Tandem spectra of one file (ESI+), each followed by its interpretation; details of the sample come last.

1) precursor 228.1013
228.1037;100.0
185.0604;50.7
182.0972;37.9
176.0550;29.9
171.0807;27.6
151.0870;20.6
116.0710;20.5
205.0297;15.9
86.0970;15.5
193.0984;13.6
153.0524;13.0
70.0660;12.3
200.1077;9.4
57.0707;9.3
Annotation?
Best ion formula, uncertain: C14H14NO2+. Observed at 631 s.

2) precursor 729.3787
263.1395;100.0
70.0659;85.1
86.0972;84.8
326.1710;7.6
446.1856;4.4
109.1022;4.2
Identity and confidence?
Small ions: 86.0972 C5H12N+, 70.0659 C4H8N+. Commonly read as 86.0972 (leucine or isoleucine immonium), 70.0659 (proline immonium), though other structures fit. No formula scored well. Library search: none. Observed at 632 s.

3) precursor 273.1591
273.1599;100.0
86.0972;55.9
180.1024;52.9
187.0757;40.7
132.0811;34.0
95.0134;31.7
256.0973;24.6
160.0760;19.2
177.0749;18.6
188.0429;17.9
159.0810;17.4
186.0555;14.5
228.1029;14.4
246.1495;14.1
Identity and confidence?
Losses from the precursor: HCN to 246.1495, C2H7N to 228.1029. Candidate ion formulas, none certain: C16H21N2O2+ (66% of fragment height). The first would be C16H20N2O2 as [M+H]+. Assuming C16H21N2O2+: peaks explained: 246.1495 C15H20NO2+, 228.1029 C14H14NO2+, 187.0757 C12H11O2+, 186.0555 C11H8NO2+, 180.1024 C10H14NO2+, 160.0760 C10H10NO+, 159.0810 C11H11O+, 132.0811 C9H10N+, 95.0134 C5H3O2+, 86.0972 C5H12N+. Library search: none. Observed at 635 s.

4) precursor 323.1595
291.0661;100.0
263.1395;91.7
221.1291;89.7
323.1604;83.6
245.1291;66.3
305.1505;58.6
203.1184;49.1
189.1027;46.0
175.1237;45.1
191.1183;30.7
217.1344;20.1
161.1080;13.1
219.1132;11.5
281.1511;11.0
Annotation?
Best ion formula, uncertain: C16H23N2O5+. A better scan would help confirm this. Observed at 631 s.
Annotated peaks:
  323.1604: precursor
  305.1505: C16H21N2O4+ loss of H2O
  281.1511: C14H21N2O4+ loss of C2H2O
  263.1395: C14H19N2O3+ loss of C2H4O2
  245.1291: C14H17N2O2+ loss of C2H6O3
  221.1291: C12H17N2O2+ loss of C4H6O3
  219.1132: C12H15N2O2+ loss of C4H8O3
  217.1344: C13H17N2O+ loss of C3H6O4
  203.1184: C12H15N2O+ loss of C4H8O4
  191.1183: C11H15N2O+ loss of C5H8O4
  189.1027: C11H13N2O+ loss of C5H10O4
  175.1237: C11H15N2+ loss of C5H8O5
  161.1080: C10H13N2+ loss of C6H10O5

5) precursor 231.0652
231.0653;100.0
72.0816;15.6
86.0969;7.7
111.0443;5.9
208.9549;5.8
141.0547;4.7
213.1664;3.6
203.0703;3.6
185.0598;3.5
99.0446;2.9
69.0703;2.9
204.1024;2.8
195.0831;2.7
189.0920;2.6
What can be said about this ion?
Losses from the precursor: CO to 203.0703, CH2O2 to 185.0598. Small ions: 111.0443 C6H7O2+, 99.0446 C5H7O2+, 86.0969 C5H12N+, 72.0816 C4H10N+, 69.0703 C5H9+. Commonly read as 86.0969 (leucine or isoleucine immonium), though other structures fit. No formula scored well. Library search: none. Observed at 634 s.

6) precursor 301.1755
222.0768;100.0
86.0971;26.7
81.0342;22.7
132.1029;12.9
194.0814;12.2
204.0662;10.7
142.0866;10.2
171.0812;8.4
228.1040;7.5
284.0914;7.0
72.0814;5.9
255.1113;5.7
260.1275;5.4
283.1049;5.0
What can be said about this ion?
Best ion formula, uncertain: C14H25N2O5+. The call may need more than this one scan. Observed at 632 s.

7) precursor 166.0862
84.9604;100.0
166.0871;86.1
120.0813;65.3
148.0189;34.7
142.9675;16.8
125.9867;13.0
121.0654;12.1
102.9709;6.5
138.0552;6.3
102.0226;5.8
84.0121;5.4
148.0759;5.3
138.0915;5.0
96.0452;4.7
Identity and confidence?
Likely formula C9H11NO2 ([M+H]+, ion C9H12NO2+). Observed at 634 s.

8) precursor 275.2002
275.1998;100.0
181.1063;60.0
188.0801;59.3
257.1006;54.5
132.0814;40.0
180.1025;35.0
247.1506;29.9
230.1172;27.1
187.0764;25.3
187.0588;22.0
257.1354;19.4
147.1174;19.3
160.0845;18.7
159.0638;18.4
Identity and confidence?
Small ions: 147.1174 C11H15+. No formula scored well. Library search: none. Observed at 634 s.

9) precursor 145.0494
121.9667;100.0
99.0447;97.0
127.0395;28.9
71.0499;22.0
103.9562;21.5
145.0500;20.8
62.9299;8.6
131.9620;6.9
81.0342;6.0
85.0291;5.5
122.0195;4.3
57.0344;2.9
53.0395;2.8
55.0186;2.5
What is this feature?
Composition C6H9O4+; not identified further. Observed at 634 s.
Annotated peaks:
  145.0500: precursor
  127.0395: C6H7O3+ loss of H2O
  99.0447: C5H7O2+ loss of CH2O2
  85.0291: C4H5O2+ loss of C2H4O2
  81.0342: C5H5O+ loss of CH2O2 + H2O
  71.0499: C4H7O+ loss of C2H2O3

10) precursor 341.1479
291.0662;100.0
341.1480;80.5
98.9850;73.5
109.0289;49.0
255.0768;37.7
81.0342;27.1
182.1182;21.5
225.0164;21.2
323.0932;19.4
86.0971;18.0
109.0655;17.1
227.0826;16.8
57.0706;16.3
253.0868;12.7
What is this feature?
Best ion formula, uncertain: C17H22N2NaO4+. Another ion of the same compound would help confirm this. Observed at 635 s.
Annotated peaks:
  341.1480: precursor
  253.0868: C16H13O3+ loss of CH9N2NaO
  227.0826: C13H11N2O2+ loss of C4H11NaO2
  225.0164: C11H6NaO4+ loss of C6H16N2
  182.1182: C10H16NO2+ loss of C7H6NNaO2
  109.0655: C7H9O+
  109.0289: C6H5O2+
  86.0971: C5H12N+
  81.0342: C5H5O+
  57.0706: C4H9+

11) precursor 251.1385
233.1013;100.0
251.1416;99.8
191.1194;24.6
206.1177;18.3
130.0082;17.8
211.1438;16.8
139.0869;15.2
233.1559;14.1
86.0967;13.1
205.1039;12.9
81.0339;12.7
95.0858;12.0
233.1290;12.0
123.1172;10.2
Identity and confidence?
Best ion formula, uncertain: C13H19N2O3+. Observed at 635 s.

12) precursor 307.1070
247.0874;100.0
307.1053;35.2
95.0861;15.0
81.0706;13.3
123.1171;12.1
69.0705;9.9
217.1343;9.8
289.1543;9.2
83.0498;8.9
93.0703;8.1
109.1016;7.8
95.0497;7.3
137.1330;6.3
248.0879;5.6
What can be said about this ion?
Best ion formula, uncertain: C18H15N2O3+. The call may need more than this one scan. Observed at 631 s.
Annotated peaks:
  247.0874: C16H11N2O+ loss of C2H4O2
  95.0497: C6H7O+
  93.0703: C7H9+
  83.0498: C5H7O+
  81.0706: C6H9+

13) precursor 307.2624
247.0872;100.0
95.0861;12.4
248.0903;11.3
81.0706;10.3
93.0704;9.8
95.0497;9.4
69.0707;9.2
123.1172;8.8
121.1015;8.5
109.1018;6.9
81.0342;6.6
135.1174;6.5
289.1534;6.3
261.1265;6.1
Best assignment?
Likely formula C20H34O2 ([M+H]+, ion C20H35O2+). Observed at 632 s.

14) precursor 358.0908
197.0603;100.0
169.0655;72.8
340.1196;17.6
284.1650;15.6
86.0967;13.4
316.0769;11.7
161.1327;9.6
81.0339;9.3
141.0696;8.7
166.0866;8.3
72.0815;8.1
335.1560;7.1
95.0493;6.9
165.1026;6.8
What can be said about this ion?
Small ions: 165.1026 C9H13N2O+, 95.0493 C6H7O+, 86.0967 C5H12N+, 81.0339 C5H5O+, 72.0815 C4H10N+. Candidate ion formulas, none certain: C18H16NO7+ (58% of fragment height); C12H17N5O6P+ (65% of fragment height). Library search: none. Observed at 633 s.

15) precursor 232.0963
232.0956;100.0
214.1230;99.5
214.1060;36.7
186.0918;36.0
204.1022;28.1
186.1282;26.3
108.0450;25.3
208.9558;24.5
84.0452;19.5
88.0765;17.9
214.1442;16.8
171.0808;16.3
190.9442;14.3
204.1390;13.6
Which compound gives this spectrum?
Best ion formula, uncertain: C13H14NO3+. A better scan would help confirm this. Observed at 631 s.

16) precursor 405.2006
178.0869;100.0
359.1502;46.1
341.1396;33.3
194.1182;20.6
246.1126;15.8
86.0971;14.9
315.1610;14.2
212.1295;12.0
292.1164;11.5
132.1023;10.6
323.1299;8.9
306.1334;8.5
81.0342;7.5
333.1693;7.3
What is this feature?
Small ions: 132.1023 C6H14NO2+, 86.0971 C5H12N+, 81.0342 C5H5O+. No formula scored well. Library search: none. Observed at 632 s.

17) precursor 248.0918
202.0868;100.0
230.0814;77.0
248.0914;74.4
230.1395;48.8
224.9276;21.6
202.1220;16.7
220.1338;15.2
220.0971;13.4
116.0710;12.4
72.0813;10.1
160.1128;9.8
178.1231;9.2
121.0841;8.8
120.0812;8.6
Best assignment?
Losses from the precursor: H2O to 230.0814, CO to 220.0971, CH2O2 to 202.0868. Small ions: 160.1128 C11H14N+, 120.0812 C8H10N+, 116.0710 C5H10NO2+. No formula scored well. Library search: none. Observed at 633 s.

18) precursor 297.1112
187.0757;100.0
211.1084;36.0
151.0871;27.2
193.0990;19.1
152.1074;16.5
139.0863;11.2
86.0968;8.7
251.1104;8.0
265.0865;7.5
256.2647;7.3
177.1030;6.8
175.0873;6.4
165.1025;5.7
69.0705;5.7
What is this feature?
Best ion formula, uncertain: C18H17O4+. Observed at 634 s.

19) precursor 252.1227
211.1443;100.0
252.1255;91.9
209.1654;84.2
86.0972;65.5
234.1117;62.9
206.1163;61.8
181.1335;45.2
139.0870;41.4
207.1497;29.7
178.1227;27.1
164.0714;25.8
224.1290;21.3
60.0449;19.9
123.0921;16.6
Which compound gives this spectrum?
Best ion formula, uncertain: C13H18NO4+. Another ion of the same compound would help confirm this. Observed at 635 s.

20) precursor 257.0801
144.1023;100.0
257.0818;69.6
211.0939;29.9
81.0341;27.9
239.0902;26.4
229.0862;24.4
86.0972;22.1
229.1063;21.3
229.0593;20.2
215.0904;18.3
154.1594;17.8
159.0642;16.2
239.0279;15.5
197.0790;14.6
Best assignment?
Losses from the precursor: CO to 229.0862. Small ions: 86.0972 C5H12N+, 81.0341 C5H5O+. Commonly read as 86.0972 (leucine or isoleucine immonium), though other structures fit. No formula scored well. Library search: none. Observed at 631 s.

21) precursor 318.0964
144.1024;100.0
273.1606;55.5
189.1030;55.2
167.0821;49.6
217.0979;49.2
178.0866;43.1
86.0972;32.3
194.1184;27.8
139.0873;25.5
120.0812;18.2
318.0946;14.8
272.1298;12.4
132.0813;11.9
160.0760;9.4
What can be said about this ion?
Small ions: 167.0821 C8H11N2O2+, 160.0760 C10H10NO+, 144.1024 C7H14NO2+, 139.0873 C7H11N2O+, 132.0813 C9H10N+, 120.0812 C8H10N+, 86.0972 C5H12N+. Commonly read as 120.0812 (phenylalanine immonium), 86.0972 (leucine or isoleucine immonium), though other structures fit. No formula scored well. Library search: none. Observed at 635 s.

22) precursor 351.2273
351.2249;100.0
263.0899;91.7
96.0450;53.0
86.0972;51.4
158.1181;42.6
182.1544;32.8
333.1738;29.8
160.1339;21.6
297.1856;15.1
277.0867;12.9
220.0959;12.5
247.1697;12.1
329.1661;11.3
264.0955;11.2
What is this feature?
Small ions: 160.1339 C8H18NO2+, 158.1181 C8H16NO2+, 96.0450 C5H6NO+, 86.0972 C5H12N+. Commonly read as 86.0972 (leucine or isoleucine immonium), though other structures fit. No formula scored well. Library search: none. Observed at 633 s.

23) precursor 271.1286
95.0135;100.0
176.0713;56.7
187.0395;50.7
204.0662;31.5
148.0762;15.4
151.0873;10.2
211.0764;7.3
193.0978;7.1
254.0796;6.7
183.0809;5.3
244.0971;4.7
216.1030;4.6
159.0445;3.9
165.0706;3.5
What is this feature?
Best ion formula, uncertain: C12H19N2O5+. Observed at 634 s.
Annotated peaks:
  204.0662: C11H10NO3+ loss of CH9NO2
  193.0978: C10H13N2O2+ loss of C2H6O3
  176.0713: C10H10NO2+ loss of C2H9NO3
  151.0873: C8H11N2O+ loss of C4H8O4
  148.0762: C9H10NO+ loss of C3H9NO4
  95.0135: C5H3O2+ loss of C7H16N2O3

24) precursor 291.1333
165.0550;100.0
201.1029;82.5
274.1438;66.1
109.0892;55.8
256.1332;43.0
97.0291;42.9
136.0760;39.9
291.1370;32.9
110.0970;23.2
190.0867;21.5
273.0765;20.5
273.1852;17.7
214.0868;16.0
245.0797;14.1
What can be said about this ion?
Best ion formula, uncertain: C15H19N2O4+. Observed at 634 s.
Annotated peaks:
  291.1370: precursor
  214.0868: C13H12NO2+ loss of C2H7NO2
  201.1029: C12H13N2O+ loss of C3H6O3
  190.0867: C11H12NO2+ loss of C4H7NO2
  165.0550: C9H9O3+ loss of C6H10N2O
  136.0760: C8H10NO+ loss of C7H9NO3
  110.0970: C7H12N+ loss of C8H7NO4
  97.0291: C5H5O2+ loss of C10H14N2O2

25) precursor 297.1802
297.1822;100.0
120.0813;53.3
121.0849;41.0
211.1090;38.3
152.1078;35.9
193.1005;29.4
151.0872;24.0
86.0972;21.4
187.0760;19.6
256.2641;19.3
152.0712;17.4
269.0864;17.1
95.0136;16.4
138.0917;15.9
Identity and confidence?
Best ion formula, uncertain: C15H25N2O4+. A better scan would help confirm this. Observed at 632 s.
Annotated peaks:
  297.1822: precursor
  211.1090: C10H15N2O3+ loss of C5H10O
  187.0760: C12H11O2+ loss of C3H14N2O2
  152.1078: C9H14NO+ loss of C6H11NO3
  152.0712: C8H10NO2+ loss of C7H15NO2
  151.0872: C8H11N2O+ loss of C7H14O3
  138.0917: C8H12NO+ loss of C7H13NO3
  120.0813: C8H10N+ loss of C7H15NO4
  95.0136: C5H3O2+
  86.0972: C5H12N+

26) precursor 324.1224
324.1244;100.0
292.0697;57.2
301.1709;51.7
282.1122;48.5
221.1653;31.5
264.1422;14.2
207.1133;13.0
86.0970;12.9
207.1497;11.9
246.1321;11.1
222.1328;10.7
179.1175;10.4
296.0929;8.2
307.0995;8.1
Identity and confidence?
Losses from the precursor: C2H4 to 296.0929, C2H2O to 282.1122. Small ions: 86.0970 C5H12N+. Commonly read as 86.0970 (leucine or isoleucine immonium), though other structures fit. No formula scored well. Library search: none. Observed at 633 s.

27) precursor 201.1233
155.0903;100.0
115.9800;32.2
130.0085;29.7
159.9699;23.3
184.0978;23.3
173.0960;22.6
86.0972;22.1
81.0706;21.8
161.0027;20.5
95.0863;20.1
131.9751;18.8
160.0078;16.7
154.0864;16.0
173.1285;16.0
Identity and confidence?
Best ion formula, uncertain: C9H17N2O3+. The call may need more than this one scan. Observed at 635 s.

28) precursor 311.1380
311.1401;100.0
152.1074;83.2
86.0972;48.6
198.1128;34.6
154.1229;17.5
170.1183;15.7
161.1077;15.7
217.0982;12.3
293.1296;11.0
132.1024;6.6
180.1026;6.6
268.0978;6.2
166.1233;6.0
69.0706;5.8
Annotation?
Best ion formula, uncertain: C18H19N2O3+. Observed at 635 s.
Annotated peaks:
  311.1401: precursor
  293.1296: C18H17N2O2+ loss of H2O
  268.0978: C16H14NO3+ loss of C2H5N
  217.0982: C12H13N2O2+ loss of C6H6O
  180.1026: C10H14NO2+ loss of C8H5NO
  161.1077: C10H13N2+ loss of C8H6O3
  152.1074: C9H14NO+ loss of C9H5NO2
  86.0972: C5H12N+
  69.0706: C5H9+

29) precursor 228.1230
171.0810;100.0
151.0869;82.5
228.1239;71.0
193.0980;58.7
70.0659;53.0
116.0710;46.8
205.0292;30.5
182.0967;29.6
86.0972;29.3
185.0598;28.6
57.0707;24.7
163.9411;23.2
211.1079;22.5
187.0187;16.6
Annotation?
Composition C11H18NO4+; not identified further. Observed at 633 s.

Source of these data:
Source given for the study: cereal vinegar sediment (food)
MS platform: Q Exactive HF-X
Preparation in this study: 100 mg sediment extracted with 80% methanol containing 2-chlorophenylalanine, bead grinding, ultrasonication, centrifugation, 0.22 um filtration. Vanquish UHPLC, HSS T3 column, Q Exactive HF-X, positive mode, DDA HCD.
Material: cereal vinegar sediment
Method: positive mode, HSS T3, Q Exactive HF-X
Extract: 80% methanol
Dataset: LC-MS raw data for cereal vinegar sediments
Tags: cereal vinegar sediment, LC-MS
MassIVE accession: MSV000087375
